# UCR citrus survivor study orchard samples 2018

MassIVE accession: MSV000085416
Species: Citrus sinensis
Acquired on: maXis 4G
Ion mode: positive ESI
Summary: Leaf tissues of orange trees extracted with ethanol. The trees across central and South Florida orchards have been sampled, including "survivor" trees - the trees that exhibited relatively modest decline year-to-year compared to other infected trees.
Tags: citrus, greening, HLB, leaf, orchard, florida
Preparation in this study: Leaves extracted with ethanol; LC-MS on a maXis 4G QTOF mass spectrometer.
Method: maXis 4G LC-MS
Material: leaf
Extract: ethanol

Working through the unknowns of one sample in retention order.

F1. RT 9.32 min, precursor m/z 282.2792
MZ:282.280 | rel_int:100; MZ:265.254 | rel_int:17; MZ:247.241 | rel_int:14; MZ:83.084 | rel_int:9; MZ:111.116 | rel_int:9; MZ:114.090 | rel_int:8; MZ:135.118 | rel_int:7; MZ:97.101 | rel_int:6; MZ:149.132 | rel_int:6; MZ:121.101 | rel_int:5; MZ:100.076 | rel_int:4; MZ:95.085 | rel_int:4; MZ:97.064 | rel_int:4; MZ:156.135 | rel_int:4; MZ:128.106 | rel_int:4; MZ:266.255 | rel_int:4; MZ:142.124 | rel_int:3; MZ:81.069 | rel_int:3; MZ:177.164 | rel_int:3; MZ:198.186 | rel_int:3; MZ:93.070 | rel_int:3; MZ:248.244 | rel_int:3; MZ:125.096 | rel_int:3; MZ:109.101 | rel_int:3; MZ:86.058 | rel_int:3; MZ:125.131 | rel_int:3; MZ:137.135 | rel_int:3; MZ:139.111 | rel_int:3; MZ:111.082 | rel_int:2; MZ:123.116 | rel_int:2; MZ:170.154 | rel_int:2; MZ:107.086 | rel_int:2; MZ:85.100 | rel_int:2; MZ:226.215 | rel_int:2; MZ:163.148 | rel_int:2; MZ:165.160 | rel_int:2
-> Ion formula C18H36NO+; adduct and structure open.
Peak assignments: 81.069: C6H9+; 83.084: C6H11+; 85.100: C6H13+; 93.070: C7H9+; 95.085: C7H11+; 97.064: C6H9O+; 97.101: C7H13+; 100.076: C5H10NO+; 107.086: C8H11+; 109.101: C8H13+; 111.116: C8H15+; 121.101: C9H13+; 123.116: C9H15+; 125.096: C8H13O+; 139.111: C9H15O+; 149.132: C11H17+; 170.154: C10H20NO+; 198.186: C12H24NO+ (C6H12 lost); 247.241: C18H31+ (H2O + NH3 lost); 282.280: C18H36NO+ precursor

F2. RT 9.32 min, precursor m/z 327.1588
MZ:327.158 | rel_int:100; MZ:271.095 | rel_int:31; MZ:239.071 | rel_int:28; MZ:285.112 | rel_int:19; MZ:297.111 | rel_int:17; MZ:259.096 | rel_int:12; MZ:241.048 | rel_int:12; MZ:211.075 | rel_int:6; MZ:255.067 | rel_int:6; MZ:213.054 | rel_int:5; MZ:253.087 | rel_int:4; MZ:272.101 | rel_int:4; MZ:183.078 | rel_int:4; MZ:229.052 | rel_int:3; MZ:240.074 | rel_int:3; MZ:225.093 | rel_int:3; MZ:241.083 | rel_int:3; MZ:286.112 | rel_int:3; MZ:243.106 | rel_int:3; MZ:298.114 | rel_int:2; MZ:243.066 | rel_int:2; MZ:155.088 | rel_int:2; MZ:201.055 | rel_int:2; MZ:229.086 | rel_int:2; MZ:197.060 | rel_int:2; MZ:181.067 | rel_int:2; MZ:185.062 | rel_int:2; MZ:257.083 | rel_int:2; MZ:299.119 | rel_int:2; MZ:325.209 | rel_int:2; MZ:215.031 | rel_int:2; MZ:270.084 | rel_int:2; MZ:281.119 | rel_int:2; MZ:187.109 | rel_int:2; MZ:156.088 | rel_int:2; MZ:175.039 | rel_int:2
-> Ion C20H23O4+, likely [M+H]+ of C20H22O4; structure open. A better scan would help confirm this.
Chance of each structure for C20H22O4 [M+H]+: 0.30 Dentatin, C=CC(C)(C)c1c2c(c(OC)c3ccc(=O)oc13)C=CC(C)(C)O2; 0.10 Dehydrodieugenol, C=CCc1cc(OC)c(O)c(-c2cc(CC=C)cc(OC)c2O)c1; 0.05 CC=CCc1c(C=Cc2ccc(O)c(OC)c2)cc(O)cc1OC; 0.05 C=CCc1cc(O)c(-c2cc(OC)c(CC=C)cc2O)cc1OC; 0.03 C=CCc1cc(O)c(-c2c(O)cc(CC=C)cc2OC)c(OC)c1; 0.47 other
Peak assignments: 175.039: C10H7O3+; 211.075: C14H11O2+; 213.054: C13H9O3+; 229.086: C14H13O3+ (C6H10O lost); 259.096: C15H15O4+ (C5H8 lost); 271.095: C16H15O4+ (C4H8 lost); 285.112: C17H17O4+ (C3H6 lost); 297.111: C18H17O4+ (C2H6 lost); 327.158: C20H23O4+ precursor

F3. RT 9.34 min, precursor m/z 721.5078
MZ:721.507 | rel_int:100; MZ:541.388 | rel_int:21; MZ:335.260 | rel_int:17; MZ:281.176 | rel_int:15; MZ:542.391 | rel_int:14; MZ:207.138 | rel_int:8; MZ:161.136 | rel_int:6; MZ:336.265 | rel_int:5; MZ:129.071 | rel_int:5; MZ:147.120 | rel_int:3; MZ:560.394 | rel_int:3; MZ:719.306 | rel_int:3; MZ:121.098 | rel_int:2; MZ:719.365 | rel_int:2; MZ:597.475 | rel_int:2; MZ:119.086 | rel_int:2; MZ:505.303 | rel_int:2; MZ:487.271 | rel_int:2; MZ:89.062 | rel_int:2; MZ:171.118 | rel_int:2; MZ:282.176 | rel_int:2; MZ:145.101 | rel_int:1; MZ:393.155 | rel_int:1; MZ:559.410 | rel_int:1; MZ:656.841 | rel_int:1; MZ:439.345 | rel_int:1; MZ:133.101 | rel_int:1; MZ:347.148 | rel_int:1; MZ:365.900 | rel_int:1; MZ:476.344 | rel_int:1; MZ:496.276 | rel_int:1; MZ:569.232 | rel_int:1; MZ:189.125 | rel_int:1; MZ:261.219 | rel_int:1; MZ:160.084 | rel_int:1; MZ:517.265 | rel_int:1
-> Small ions: 145.101 C11H13+, 133.101 C10H13+.

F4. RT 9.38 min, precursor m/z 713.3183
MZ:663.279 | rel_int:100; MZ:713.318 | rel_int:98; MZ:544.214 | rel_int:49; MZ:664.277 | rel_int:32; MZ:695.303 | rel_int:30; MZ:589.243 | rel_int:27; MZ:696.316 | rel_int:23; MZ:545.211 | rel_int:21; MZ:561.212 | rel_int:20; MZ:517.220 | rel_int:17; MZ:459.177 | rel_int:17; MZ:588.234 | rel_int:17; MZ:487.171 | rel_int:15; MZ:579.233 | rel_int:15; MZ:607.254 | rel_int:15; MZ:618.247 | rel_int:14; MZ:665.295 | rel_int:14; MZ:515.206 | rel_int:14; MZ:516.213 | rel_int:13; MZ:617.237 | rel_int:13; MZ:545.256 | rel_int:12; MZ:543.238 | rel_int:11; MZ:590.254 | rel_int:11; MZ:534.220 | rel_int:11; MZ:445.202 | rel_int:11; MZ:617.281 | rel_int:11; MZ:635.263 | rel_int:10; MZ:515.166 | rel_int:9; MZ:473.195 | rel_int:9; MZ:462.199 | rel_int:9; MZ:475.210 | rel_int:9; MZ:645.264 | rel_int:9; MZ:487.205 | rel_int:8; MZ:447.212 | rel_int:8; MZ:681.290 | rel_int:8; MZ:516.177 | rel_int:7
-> Tentative formulas, best first: C39H45N4O9+ (score 0.11, explains 89%).

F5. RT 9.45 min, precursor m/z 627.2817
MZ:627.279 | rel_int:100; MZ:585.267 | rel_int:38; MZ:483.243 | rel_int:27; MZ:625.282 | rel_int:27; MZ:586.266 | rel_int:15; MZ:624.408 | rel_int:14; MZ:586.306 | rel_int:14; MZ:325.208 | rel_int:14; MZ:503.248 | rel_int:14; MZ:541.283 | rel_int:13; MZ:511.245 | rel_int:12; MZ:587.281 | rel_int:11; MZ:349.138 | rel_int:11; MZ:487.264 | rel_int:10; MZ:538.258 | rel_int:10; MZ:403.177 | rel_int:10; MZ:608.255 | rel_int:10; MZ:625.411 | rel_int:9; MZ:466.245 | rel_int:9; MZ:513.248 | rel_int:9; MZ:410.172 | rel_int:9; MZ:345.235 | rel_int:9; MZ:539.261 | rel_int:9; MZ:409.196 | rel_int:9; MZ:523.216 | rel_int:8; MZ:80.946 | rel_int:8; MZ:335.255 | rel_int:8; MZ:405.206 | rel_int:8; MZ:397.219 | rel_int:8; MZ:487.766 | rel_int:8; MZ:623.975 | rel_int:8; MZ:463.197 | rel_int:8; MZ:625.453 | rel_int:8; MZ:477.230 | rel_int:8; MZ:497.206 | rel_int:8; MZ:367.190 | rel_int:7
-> Ion C35H39N4O7+, likely [M+H]+ of C35H38N4O7; structure open. A better scan would help confirm this.
Chance of each structure for C35H38N4O7 [M+H]+: 0.07 CCC1c2cc3[nH]c4c(c3C)C(=O)C(O)(C(=O)OC)c4c3nc(cc4[nH]c(cc(n2)C1C)c(C(C)=O)c4C)C(C)C3CCC(=O)O; 0.03 C=CC1=CC(=CC2=NC(=Cc3[nH]c(C=C4NC(=O)C(C)C4=CC)c(C)c3CCC(=O)O)C(CCC(=O)COC(C)=O)=C2C)NC1=O (in silico); 0.90 other
Peak assignments: 349.138: C17H21N2O6+; 397.219: C19H31N3O6+•; 409.196: C20H29N2O7+; 463.197: C25H27N4O5+; 466.245: C27H34N2O5+•; 477.230: C32H31NO3+•; 483.243: C34H31N2O+; 497.206: C30H29N2O5+; 511.245: C31H33N3O4+•; 513.248: C30H33N4O4+; 523.216: C27H31N4O7+; 538.258: C34H36NO5+ (CH3N3O2 lost); 541.283: C34H39NO5+•; 586.266: C34H38N2O7+•; 627.279: C35H39N4O7+ precursor

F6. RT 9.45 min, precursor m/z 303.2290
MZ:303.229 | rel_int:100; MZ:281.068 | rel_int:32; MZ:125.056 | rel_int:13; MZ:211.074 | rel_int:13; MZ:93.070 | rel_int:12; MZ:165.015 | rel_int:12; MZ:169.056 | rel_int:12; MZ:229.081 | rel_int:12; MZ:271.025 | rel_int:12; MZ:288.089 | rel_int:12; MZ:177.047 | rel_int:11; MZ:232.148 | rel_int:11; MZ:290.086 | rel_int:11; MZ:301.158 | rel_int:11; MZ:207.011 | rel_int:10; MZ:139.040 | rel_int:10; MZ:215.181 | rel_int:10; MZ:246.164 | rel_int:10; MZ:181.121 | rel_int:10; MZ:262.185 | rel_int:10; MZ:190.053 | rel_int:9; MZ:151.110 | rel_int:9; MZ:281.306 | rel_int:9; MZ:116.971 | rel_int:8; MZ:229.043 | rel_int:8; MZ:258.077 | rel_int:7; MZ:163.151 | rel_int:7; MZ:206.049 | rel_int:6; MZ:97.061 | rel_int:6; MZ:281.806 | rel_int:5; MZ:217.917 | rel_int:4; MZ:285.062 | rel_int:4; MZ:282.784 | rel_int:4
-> Ion formula C18H32NaO2+; adduct and structure open. Another ion of the same compound would help confirm this. Much of the strong signal is not assigned to this ion.

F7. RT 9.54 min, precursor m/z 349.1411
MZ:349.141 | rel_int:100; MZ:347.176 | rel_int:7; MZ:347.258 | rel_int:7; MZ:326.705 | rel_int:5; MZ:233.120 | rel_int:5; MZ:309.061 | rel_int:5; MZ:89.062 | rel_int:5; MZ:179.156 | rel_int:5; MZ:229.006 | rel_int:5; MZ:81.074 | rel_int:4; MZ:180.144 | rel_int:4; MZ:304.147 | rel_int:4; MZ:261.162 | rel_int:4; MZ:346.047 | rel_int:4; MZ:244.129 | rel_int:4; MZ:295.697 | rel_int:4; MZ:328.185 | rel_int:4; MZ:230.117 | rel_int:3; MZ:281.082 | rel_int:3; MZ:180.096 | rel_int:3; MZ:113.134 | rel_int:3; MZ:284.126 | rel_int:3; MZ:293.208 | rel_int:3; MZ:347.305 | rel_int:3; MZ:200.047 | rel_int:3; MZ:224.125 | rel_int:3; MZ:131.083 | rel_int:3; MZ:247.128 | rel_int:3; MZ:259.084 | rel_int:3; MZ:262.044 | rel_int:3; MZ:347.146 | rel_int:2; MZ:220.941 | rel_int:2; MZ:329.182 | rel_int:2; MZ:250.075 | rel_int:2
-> Ion formula C20H22NaO4+; adduct and structure open. Another ion of the same compound would help confirm this.

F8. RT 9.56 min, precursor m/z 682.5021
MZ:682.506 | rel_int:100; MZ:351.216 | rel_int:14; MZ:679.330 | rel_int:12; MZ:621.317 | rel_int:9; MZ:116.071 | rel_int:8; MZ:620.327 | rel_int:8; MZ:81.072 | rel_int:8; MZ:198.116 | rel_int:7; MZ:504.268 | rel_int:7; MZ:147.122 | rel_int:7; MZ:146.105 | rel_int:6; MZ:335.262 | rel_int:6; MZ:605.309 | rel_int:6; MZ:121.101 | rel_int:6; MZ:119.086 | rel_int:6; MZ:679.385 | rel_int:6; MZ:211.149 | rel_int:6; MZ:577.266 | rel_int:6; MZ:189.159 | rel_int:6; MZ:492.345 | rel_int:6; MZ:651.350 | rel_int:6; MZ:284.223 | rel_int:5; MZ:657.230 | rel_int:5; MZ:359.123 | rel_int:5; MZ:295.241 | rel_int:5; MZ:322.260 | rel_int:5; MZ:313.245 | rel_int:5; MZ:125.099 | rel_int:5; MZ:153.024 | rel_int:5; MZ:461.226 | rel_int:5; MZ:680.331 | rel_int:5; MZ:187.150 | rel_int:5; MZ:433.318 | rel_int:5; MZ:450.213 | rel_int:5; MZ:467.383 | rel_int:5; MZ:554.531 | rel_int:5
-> Tentative composition C42H68NO6+. A better scan would help confirm this.

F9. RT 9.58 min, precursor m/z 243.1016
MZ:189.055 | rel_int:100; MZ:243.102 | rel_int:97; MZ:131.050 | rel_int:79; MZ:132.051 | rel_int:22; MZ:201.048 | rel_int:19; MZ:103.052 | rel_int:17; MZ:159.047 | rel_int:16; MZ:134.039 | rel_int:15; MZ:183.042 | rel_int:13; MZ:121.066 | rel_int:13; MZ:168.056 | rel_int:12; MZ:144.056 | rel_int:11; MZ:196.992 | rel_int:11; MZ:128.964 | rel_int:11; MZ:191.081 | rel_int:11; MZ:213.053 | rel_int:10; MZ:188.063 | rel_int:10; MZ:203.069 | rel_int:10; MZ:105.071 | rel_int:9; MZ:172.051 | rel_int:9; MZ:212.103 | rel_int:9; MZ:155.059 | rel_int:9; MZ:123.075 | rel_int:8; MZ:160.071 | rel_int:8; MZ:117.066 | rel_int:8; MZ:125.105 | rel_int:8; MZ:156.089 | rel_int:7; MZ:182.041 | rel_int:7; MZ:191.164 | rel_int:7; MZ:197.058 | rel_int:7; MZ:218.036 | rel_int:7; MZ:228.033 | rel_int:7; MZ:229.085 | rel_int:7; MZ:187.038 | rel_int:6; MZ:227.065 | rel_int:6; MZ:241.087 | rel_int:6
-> Ion C15H15O3+, likely [M+H]+ of C15H14O3; structure open.

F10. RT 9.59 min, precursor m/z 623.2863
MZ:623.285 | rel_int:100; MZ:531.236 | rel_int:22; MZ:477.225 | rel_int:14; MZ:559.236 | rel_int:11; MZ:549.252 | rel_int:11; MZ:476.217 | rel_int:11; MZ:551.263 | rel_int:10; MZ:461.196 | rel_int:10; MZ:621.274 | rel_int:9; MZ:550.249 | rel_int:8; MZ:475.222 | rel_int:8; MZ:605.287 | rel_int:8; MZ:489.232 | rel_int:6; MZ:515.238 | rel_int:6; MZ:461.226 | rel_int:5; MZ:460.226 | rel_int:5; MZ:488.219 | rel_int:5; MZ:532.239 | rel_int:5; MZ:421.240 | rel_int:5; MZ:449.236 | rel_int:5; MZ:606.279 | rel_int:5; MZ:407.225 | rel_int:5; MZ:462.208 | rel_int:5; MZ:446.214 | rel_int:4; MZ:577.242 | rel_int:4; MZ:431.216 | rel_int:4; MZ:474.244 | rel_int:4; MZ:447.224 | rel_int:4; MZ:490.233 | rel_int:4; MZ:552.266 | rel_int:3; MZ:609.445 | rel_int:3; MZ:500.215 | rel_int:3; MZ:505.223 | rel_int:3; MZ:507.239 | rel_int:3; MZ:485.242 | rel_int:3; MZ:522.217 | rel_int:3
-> Tentative composition C36H39N4O6+. Likely class: Tetrapyrroles and derivatives.
Chance of each structure for C36H38N4O6 [M+H]+: 0.14 COC(=O)CCC1=C(C)c2cc3[nH]c(cc4[nH]c(cc5nc(cc1n2)C(CCC(=O)OC)=C5C)c(C1CO1)c4C)c(C1CO1)c3C; 0.08 COC(=O)CCC1=C(C)c2cc3[nH]c(cc4nc(cc5[nH]c(cc1n2)c(CCC(=O)OC)c5C)C(C1CO1)=C4C)c(C1CO1)c3C; 0.78 other
Peak assignments: 407.225: C29H29NO+•; 421.240: C30H31NO+•; 431.216: C23H31N2O6+; 447.224: C22H31N4O6+; 460.226: C32H30NO2+; 462.208: C34H26N2+•; 475.222: C28H31N2O5+; 476.217: C27H30N3O5+; 485.242: C30H33N2O4+; 490.233: C28H32N3O5+; 505.223: C31H29N4O3+; 507.239: C31H31N4O3+; 522.217: C35H28N3O2+; 531.236: C30H33N3O6+•; 551.263: C33H35N4O4+ (C3H4O2 lost); 577.242: C34H33N4O5+ (C2H6O lost); 623.285: C36H39N4O6+ precursor

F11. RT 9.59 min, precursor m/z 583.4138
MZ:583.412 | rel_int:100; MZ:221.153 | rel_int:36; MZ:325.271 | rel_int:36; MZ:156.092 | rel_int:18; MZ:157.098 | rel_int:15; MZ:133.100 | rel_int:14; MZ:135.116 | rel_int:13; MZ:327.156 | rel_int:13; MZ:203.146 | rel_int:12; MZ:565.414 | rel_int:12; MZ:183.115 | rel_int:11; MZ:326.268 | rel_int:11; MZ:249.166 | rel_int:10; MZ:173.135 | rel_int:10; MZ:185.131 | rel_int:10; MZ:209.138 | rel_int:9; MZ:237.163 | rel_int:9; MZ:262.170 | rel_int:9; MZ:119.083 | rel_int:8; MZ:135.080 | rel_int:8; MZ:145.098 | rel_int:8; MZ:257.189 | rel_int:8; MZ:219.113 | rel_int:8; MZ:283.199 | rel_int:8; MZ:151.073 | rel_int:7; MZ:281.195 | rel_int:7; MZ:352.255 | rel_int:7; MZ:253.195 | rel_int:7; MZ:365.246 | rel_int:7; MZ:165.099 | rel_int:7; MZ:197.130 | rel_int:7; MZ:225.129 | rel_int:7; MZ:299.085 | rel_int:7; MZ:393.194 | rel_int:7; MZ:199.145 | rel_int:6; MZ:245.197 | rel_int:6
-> Tentative composition C40H55O3+. A better scan would help confirm this.

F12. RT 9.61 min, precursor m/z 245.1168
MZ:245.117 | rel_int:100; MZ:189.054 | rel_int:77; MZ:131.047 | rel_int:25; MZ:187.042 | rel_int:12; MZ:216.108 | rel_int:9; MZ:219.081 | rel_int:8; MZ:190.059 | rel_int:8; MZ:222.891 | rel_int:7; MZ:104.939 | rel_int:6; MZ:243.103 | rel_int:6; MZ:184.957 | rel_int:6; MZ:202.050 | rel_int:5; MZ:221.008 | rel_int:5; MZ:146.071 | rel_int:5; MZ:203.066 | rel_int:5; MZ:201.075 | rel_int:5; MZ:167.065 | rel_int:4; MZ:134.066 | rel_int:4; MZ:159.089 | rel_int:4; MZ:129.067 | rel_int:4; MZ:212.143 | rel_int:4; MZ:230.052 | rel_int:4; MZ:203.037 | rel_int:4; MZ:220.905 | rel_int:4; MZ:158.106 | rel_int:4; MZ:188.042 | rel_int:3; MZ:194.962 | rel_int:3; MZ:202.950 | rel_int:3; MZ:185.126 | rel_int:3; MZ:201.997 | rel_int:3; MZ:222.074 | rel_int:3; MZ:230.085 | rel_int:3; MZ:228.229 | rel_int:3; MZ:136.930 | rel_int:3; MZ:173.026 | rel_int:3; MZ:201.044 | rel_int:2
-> Tentatively Osthole, COc1ccc2ccc(=O)oc2c1CC=C(C)C (C15H16O3, [M+H]+).
Chance of each structure for C15H16O3 [M+H]+: 0.58 Osthole, COc1ccc2ccc(=O)oc2c1CC=C(C)C; 0.03 7-methoxy-8-pent-2-enylchromen-2-one, CCC=CCc1c(OC)ccc2ccc(=O)oc12; 0.39 other
Peak assignments: 189.054: C11H9O3+ (C4H8 lost); 245.117: C15H17O3+ precursor

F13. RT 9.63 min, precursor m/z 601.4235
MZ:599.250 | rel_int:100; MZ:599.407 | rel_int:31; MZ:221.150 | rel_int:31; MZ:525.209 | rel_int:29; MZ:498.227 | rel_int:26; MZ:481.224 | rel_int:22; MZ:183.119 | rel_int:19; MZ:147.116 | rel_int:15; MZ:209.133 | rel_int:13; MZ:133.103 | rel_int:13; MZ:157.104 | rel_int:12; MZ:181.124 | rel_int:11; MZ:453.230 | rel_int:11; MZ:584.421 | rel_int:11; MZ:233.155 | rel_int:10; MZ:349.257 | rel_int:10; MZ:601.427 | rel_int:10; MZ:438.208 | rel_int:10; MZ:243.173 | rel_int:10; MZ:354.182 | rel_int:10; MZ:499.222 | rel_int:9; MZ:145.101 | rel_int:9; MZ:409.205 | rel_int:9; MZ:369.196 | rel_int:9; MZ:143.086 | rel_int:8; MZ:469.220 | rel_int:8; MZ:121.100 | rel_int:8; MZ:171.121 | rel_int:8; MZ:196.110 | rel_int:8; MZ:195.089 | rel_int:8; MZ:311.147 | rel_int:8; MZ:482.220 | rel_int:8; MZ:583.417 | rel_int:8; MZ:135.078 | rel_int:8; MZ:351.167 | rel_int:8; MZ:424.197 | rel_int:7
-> Tentative composition C40H57O4+. A better scan would help confirm this. Much of the strong signal is not assigned to this ion.

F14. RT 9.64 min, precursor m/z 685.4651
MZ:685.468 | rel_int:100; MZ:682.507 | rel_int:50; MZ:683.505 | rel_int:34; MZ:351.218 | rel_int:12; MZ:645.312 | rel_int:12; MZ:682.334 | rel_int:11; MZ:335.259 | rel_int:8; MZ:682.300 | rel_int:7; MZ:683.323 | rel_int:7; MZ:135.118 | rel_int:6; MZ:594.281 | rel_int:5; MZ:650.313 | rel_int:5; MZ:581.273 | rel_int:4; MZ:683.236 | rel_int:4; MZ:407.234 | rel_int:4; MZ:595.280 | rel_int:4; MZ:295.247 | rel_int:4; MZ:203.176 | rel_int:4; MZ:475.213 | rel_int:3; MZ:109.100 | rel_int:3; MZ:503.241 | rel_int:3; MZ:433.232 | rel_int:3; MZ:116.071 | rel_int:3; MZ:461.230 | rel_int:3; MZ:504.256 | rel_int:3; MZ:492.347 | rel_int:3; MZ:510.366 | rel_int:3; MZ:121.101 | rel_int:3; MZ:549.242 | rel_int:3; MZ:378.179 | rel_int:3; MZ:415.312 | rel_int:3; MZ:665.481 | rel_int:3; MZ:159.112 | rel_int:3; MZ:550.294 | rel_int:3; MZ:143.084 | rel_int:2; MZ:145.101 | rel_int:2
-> Small ions: 159.112 C7H15N2O2+, 121.101 C9H13+, 116.071 C5H10NO2+.

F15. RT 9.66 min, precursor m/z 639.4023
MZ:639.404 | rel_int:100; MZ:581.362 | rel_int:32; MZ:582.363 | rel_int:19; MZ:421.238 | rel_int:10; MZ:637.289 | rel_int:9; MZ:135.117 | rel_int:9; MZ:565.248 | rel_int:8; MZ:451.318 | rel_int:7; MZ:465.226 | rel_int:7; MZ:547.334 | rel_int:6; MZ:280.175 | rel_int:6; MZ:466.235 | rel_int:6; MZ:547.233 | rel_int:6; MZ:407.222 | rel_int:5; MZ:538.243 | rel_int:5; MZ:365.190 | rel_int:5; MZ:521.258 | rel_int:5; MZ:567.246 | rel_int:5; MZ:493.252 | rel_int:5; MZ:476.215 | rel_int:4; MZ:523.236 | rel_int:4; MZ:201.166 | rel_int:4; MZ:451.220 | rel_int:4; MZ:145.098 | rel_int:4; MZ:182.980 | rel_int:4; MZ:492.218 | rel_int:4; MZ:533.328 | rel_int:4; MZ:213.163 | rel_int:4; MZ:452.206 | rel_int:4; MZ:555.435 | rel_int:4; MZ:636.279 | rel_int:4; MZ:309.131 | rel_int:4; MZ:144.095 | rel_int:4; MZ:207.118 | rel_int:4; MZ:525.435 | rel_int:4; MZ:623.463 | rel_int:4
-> Tentative composition C40H56NaO5+. Another ion of the same compound would help confirm this.

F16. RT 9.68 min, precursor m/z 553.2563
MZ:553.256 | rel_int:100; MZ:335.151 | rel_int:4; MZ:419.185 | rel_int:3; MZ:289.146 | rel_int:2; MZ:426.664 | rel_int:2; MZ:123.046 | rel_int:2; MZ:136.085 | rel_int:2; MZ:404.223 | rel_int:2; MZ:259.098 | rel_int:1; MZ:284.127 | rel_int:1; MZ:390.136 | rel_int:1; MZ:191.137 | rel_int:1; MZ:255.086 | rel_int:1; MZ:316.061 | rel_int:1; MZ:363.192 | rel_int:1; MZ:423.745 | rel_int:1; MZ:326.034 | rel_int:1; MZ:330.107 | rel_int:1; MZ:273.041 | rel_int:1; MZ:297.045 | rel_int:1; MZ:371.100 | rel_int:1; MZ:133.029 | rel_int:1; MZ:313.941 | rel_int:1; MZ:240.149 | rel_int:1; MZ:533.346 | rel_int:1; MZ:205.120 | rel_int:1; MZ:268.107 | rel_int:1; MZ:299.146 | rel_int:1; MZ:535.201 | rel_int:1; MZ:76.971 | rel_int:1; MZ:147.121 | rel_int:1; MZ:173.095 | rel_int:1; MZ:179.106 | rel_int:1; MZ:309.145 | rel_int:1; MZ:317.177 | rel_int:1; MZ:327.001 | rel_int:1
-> Tentative composition C29H34F4N4NaO+. Another ion of the same compound would help confirm this.
Peak assignments: 136.085: C5H11N3Na+; 173.095: C12H13O+; 179.106: C9H13N3O+•; 205.120: C11H16F3+; 240.149: C15H18N3+; 255.086: C13H12F3NO+•; 268.107: C15H15F3O+•; 284.127: C18H17N2Na+•; 289.146: C15H18FN4O+; 316.061: C17H8F4N2+•; 317.177: C17H22FN4O+; 330.107: C17H16F3NNaO+; 335.151: C19H21FN2NaO+; 404.223: C24H30FN2NaO+•; 419.185: C22H23F4N4+; 553.256: C29H34F4N4NaO+ precursor
